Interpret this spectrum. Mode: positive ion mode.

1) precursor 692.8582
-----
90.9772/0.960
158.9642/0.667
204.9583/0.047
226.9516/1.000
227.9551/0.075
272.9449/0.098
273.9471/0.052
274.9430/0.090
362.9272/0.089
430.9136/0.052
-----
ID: Likely inorganic or metal-containing ion. Elutes at 0.6 min.

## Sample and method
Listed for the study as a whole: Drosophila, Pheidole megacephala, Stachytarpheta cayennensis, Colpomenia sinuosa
Mass spectrometer: Q Exactive
Preparation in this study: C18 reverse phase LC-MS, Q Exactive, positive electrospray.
Sample: latitude and longitude as deposited: 21.64 N, 158.07 W; material: insect; method: C18 reverse phase, positive mode, Q Exactive; extract: methanol-water (4:1)
Dataset: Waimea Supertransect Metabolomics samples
